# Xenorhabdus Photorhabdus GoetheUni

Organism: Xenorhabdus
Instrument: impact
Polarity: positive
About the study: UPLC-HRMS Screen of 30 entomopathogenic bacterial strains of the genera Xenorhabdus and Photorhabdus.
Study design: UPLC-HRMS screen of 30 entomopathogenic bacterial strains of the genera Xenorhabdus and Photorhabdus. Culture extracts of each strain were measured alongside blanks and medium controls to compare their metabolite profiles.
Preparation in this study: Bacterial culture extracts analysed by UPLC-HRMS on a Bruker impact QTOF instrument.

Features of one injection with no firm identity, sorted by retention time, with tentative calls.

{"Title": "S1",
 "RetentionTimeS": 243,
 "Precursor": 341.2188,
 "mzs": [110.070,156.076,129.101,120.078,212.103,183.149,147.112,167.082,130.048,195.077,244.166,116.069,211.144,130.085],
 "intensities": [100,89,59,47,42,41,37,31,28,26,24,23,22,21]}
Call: Tentatively prolylprolyllysine, NCCCCC(NC(=O)C1CCCN1C(=O)C1CCCN1)C(=O)O or a related isomer (C16H28N4O4, [M+H]+). This spectrum alone may not be enough to confirm it.
Fragment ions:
  110.070 = C5H8N3+
  116.069 = C5H10NO2+
  120.078 = C8H10N+
  129.101 = C6H13N2O+
  130.048 = C5H8NO3+
  130.085 = C6H12NO2+
  147.112 = C6H15N2O2+ (loss of C10H14N2O2)
  156.076 = C6H10N3O2+ (loss of C10H19NO2)
  167.082 = C13H11+ (loss of C3H18N4O4)
  183.149 = C10H19N2O+ (loss of C6H10N2O3)
  195.077 = C9H11N2O3+ (loss of C7H18N2O)
  211.144 = C11H19N2O2+ (loss of C5H10N2O2)
Ranked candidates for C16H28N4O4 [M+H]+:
  18% prolylprolyllysine, NCCCCC(NC(=O)C1CCCN1C(=O)C1CCCN1)C(=O)O
  82% not listed

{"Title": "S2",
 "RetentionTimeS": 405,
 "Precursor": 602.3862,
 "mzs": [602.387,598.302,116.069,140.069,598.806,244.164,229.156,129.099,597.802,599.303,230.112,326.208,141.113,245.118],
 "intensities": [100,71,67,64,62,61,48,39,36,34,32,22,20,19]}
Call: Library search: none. No formula scored well. Small ions: 116.069 C5H10NO2+.

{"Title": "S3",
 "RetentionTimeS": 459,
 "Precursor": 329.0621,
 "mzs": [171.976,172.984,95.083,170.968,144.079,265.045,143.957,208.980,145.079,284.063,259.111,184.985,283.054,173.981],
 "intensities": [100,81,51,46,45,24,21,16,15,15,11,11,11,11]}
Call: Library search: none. No formula scored well. Losses from the precursor: CH2O2 to 283.054, CH2O2 + H2O to 265.045.

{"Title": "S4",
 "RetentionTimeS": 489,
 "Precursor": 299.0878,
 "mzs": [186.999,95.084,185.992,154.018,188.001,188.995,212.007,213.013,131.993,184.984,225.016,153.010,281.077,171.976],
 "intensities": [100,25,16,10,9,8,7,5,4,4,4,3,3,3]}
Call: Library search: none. No formula scored well.

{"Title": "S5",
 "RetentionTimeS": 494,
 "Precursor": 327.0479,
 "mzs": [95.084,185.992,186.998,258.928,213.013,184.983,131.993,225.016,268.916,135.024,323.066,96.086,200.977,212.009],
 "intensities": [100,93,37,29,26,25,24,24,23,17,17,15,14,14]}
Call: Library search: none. Tentative formulas, best first: C11H12N4O6P+, score 0.17.

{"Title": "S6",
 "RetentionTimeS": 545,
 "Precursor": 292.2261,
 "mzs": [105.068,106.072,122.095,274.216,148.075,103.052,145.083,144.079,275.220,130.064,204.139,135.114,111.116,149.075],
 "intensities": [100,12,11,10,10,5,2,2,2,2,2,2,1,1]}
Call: Tentatively 3-hydroxydecanoyl phenethylamine, CCCCCCCC(O)CC(=O)NCCc1ccccc1 or a related isomer (C18H29NO2, [M+H]+). The candidate was generated in silico.
Fragment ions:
  103.052 = C8H7+ (loss of C10H23NO2)
  105.068 = C8H9+ (loss of C10H21NO2)
  122.095 = C8H12N+ (loss of C10H18O2)
  148.075 = C9H10NO+ (loss of C9H20O)
  274.216 = C18H28NO+ (loss of H2O)
Ranked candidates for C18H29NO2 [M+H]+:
  51% 3-hydroxydecanoyl phenethylamine, CCCCCCCC(O)CC(=O)NCCc1ccccc1 (in silico)
  7% 10-hydroxy-N-(2-phenylethyl)decanamide, O=C(CCCCCCCCCO)NCCc1ccccc1
  42% not listed

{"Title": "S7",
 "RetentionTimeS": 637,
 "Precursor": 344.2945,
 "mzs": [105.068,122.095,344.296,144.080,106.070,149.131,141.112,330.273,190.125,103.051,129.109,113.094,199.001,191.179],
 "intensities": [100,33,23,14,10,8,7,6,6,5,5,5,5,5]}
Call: Ion C23H38NO+, likely [M+H]+ of C23H37NO; structure open. Likely class: Fatty Acyls.
Fragment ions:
  105.068 = C8H9+
  113.094 = C7H13O+
  122.095 = C8H12N+
  144.080 = C10H10N+
  149.131 = C11H17+ (loss of C12H21NO)
  191.179 = C14H23+ (loss of C9H15NO)
  330.273 = C22H36NO+ (loss of CH2)
Ranked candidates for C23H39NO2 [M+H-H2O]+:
  19% 8-hydroxy-N-(2-phenylethyl)pentadecanamide, CCCCCCCC(O)CCCCCCC(=O)NCCc1ccccc1
  81% not listed

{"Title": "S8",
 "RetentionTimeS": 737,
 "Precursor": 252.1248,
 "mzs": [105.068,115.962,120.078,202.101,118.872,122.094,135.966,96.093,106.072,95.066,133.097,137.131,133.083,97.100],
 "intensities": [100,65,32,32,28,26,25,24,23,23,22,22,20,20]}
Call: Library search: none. No formula scored well. Small ions: 97.100 C7H13+.

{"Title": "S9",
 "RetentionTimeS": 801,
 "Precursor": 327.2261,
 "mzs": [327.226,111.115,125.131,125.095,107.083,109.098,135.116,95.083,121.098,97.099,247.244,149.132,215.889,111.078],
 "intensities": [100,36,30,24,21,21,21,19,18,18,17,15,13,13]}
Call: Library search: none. Tentative formulas, best first: C17H31N2O4+, score 0.37. Small ions: 149.132 C11H17+, 135.116 C10H15+, 125.131 C9H17+, 111.115 C8H15+, 97.099 C7H13+.

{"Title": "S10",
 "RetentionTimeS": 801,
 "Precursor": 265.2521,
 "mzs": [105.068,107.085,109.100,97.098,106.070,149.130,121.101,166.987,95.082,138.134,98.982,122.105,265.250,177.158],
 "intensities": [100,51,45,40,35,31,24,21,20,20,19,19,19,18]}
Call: Ion formula probably C18H33O+. Much of the strong signal is not assigned to this ion.
